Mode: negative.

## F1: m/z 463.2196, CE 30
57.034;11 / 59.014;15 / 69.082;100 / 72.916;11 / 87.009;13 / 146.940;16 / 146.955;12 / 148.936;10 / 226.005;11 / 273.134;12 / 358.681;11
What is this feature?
Best ion formula, uncertain: C21H35O11-. A better scan would help confirm this. Some main peaks are unassigned, so the spectrum may be mixed. RT = 1016 s

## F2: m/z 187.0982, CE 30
57.034;2 / 59.014;9 [C2H3O2-] / 73.030;4 / 87.009;4 [C3H3O3-] / 97.067;4 / 99.927;19 / 115.922;12 / 116.930;6 / 116.997;2 / 119.036;4 / 125.062;5 [C7H9O2-] / 125.098;100 [C8H13O-] / 126.102;5 / 129.057;4 / 143.072;25 [C7H11O3-] / 143.109;2 / 166.993;4 / 169.088;4 / 187.098;97 [precursor]
Identity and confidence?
Best ion formula, uncertain: C9H15O4-. This spectrum alone may not be enough to confirm it. Estimated probability 0.71. RT = 1037 s

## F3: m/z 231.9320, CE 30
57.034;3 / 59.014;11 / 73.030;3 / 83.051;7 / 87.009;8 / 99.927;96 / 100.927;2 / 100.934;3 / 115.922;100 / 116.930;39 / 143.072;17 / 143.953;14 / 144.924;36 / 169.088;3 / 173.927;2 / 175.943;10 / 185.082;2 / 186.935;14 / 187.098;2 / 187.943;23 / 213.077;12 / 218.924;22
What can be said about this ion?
Likely inorganic or metal-containing ion. Estimated probability 0.80. RT = 1018 s

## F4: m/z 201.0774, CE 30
57.034;24 [C3H5O-] / 59.014;19 [C2H3O2-] / 71.014;3 / 75.009;6 [C2H3O3-] / 85.030;9 [C4H5O2-] / 87.009;100 [C3H3O3-] / 97.067;7 [C6H9O-] / 99.046;18 [C5H7O2-] / 103.005;15 [C3H3O4-] / 111.083;7 [C7H11O-] / 113.062;33 [C6H9O2-] / 127.041;13 / 129.057;4 / 139.077;9 [C8H11O2-] / 139.114;37 / 141.057;3 / 155.145;3 / 157.088;18 [C8H13O3-] / 180.993;3 / 183.067;4 / 183.103;14 / 201.078;53 [precursor]
Which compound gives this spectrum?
Best ion formula, uncertain: C9H13O5-. Estimated probability 0.85. RT = 1015 s

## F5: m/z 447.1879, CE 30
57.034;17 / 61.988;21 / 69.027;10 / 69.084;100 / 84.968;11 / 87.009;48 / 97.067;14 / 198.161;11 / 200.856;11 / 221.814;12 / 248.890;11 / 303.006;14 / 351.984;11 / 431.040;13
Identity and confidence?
Small ions: 97.067 C6H9O-, 87.009 C3H3O3-, 57.034 C3H5O-. No confident formula. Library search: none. The spectrum may be mixed. RT = 1016 s

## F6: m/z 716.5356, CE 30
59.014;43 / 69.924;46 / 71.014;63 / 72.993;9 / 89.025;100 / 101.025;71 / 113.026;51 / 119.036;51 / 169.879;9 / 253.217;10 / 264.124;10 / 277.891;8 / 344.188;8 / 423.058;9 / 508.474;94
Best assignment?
Small ions: 89.025 C3H5O3-, 72.993 C2HO3-, 71.014 C3H3O2-, 59.014 C2H3O2-. No confident formula. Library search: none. RT = 1025 s

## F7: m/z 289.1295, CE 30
57.034;27 [C3H5O-] / 59.014;38 [C2H3O2-] / 59.985;9 / 68.918;39 / 68.920;25 / 71.014;11 [C3H3O2-] / 73.030;8 [C3H5O2-] / 87.009;100 [C3H3O3-] / 87.046;7 [C4H7O2-] / 97.030;7 [C5H5O2-] / 97.067;32 [C6H9O-] / 99.046;20 [C5H7O2-] / 101.025;20 [C4H5O3-] / 113.062;25 / 127.041;7 [C6H7O3-] / 139.078;8 / 185.004;10 / 185.083;30 [C9H13O4-] / 204.990;28 / 228.990;13 / 248.996;24 / 289.129;31 [precursor]
Best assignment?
Best ion formula, uncertain: C13H21O7-. Estimated probability 0.72. RT = 1019 s

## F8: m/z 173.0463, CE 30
57.034;9 [C3H5O-] / 59.014;15 [C2H3O2-] / 73.030;7 [C3H5O2-] / 83.051;7 [C5H7O-] / 85.030;12 [C4H5O2-] / 85.066;5 [C5H9O-] / 87.009;23 [C3H3O3-] / 99.046;6 / 111.046;20 [C6H7O2-] / 111.083;100 / 112.086;5 / 115.041;4 / 126.977;4 / 127.041;4 / 127.114;5 / 129.057;26 [C6H9O3-] / 129.093;12 / 145.051;4 [C6H9O4-] / 152.998;4 / 155.036;29 [C7H7O4-] / 173.046;75 [precursor]
Best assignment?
The ion is C7H9O5-. Estimated probability 0.91. RT = 1015 s

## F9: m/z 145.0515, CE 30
57.034;6 [C3H5O-] / 59.014;3 / 80.996;3 / 83.051;45 [C5H7O-] / 87.009;100 [C3H3O3-] / 99.083;2 / 101.062;34 [C5H9O2-] / 115.922;5 / 127.041;23 [C6H7O3-] / 145.052;26 [precursor]
What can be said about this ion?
Best ion formula, uncertain: C6H9O4-. Estimated probability 0.90. RT = 1037 s

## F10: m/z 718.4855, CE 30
50.995;16 / 54.958;15 / 64.910;15 / 78.959;28 [O3P-] / 93.922;15 / 257.991;20 / 283.243;32 [C21H31-] / 323.307;16 / 327.233;100 [C22H31O2-] / 360.061;17 / 408.253;38 / 526.875;17 / 567.794;17
What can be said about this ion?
[M-H]- of PE O-36:7, C41H70NO7P. A better scan would help confirm this. Estimated probability 0.90. RT = 1034 s

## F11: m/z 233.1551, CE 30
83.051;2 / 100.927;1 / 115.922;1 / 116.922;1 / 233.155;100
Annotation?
The ion is C15H21O2-. RT = 1030 s

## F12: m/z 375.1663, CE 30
80.077;21 / 87.009;100 [C3H3O3-] / 184.013;24 / 221.128;27 / 329.161;41 [C16H25O7-]
Identity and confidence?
Best ion formula, uncertain: C17H27O9-. Estimated probability 0.89. RT = 1026 s

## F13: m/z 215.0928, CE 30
57.034;9 [C3H5O-] / 59.014;39 [C2H3O2-] / 71.014;13 [C3H3O2-] / 83.051;3 [C5H7O-] / 87.009;17 [C3H3O3-] / 95.051;3 [C6H7O-] / 97.067;7 [C6H9O-] / 111.046;8 [C6H7O2-] / 111.083;7 [C7H11O-] / 113.062;10 [C6H9O2-] / 125.098;17 [C8H13O-] / 127.041;6 [C6H7O3-] / 127.077;10 [C7H11O2-] / 129.057;3 [C6H9O3-] / 153.093;14 [C9H13O2-] / 153.129;24 / 169.161;4 / 171.103;62 [C9H15O3-] / 194.989;3 / 197.082;3 [C10H13O4-] / 197.119;31 / 215.093;100 [precursor]
Best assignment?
Best ion formula, uncertain: C10H15O5-. This spectrum alone may not be enough to confirm it. Estimated probability 0.70. The spectrum may be mixed. RT = 1022 s

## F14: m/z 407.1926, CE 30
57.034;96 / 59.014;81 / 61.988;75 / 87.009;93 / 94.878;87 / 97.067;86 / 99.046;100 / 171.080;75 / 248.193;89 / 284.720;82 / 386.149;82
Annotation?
Best ion formula, uncertain: C18H31O10-. RT = 1041 s

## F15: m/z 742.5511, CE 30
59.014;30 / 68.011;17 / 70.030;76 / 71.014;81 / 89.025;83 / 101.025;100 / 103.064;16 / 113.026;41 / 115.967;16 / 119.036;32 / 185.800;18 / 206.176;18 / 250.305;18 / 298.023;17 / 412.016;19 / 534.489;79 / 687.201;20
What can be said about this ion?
Small ions: 89.025 C3H5O3-, 71.014 C3H3O2-, 70.030 C3H4NO-, 59.014 C2H3O2-. No confident formula. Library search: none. RT = 1034 s

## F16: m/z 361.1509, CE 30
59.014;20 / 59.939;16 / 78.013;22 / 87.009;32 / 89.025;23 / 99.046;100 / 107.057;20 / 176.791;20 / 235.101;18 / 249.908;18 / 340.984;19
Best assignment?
Small ions: 87.009 C3H3O3-, 59.014 C2H3O2-. No confident formula. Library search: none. RT = 1034 s

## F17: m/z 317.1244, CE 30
57.034;40 [C3H5O-] / 57.083;8 / 59.014;38 [C2H3O2-] / 73.029;8 [C3H5O2-] / 82.886;7 / 87.009;68 [C3H3O3-] / 87.046;9 [C4H7O2-] / 95.051;18 [C6H7O-] / 97.067;14 / 99.046;100 [C5H7O2-] / 101.025;9 [C4H5O3-] / 113.062;39 [C6H9O2-] / 141.165;8 / 143.072;9 [C7H11O3-] / 155.036;7 / 190.107;8 / 193.009;12 / 236.998;10 / 271.118;47 [C13H19O6-] / 317.124;11 [precursor]
Identity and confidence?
Best ion formula, uncertain: C14H21O8-. This ion alone may not settle the call. Estimated probability 0.80. RT = 1006 s

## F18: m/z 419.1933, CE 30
57.034;29 [C3H5O-] / 59.014;24 [C2H3O2-] / 59.937;19 / 87.009;100 [C3H3O3-] / 99.046;18 [C5H7O2-] / 106.894;19 / 113.062;21 [C6H9O2-] / 117.840;17 / 164.897;17 / 235.000;21 / 252.254;21 / 271.100;23 / 283.175;20 [C12H27O7-]
Identity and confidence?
Best ion formula, uncertain: C19H31O10-. Estimated probability 0.60. RT = 1011 s

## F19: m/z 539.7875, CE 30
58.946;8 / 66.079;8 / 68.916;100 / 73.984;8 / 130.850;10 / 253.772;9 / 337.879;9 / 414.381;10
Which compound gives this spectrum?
Likely inorganic or metal-containing ion. Estimated probability 0.65. RT = 1019 s

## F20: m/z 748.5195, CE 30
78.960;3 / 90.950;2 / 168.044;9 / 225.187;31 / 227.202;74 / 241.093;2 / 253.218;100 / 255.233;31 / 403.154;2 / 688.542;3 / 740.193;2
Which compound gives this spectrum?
Candidate ion formulas, none certain: C39H74NO12- (80% of fragment height). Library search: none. RT = 1028 s

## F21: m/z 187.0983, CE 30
57.034;3 / 59.014;5 [C2H3O2-] / 73.030;2 / 87.009;4 [C3H3O3-] / 97.067;3 / 119.036;2 / 125.062;4 / 125.098;100 [C8H13O-] / 126.102;6 / 129.057;5 [C6H9O3-] / 143.072;19 [C7H11O3-] / 143.108;3 / 166.993;3 / 169.088;3 / 187.098;91 [precursor]
Identity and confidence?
Likely formula C9H16O4 ([M-H]-, ion C9H15O4-). Estimated probability 0.89. RT = 1003 s.
Candidates for C9H16O4 [M-H]-, with the chance of each: Azelaic acid, O=C(O)CCCCCCCC(=O)O (0.17) | Aspinonene, CC(O)C=CC(O)(CO)C1OC1C (0.04) | not listed (0.79)

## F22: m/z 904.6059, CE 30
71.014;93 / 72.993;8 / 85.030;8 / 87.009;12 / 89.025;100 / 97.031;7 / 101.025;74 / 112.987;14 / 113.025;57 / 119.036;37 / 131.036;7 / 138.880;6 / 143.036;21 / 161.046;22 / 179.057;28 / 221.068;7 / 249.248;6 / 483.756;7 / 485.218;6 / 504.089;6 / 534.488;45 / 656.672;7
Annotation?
Small ions: 89.025 C3H5O3-, 87.009 C3H3O3-, 85.030 C4H5O2-, 72.993 C2HO3-, 71.014 C3H3O2-. No confident formula. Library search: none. RT = 1011 s

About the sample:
Source: Homo sapiens
Instrument: Thermo Q Exactive Orbitrap
Sample: material: pancreatic cancer cells; strain: MiaPaCa-2; extract: methanol/MTBE/water lipid extraction (upper MTBE phase); chromatography: Reversed phase; Cadenza CD-C18 HPLC column (3.0 μm) 2.0 mm i.d. x 150 mm length (Imtakt, CD025)
Data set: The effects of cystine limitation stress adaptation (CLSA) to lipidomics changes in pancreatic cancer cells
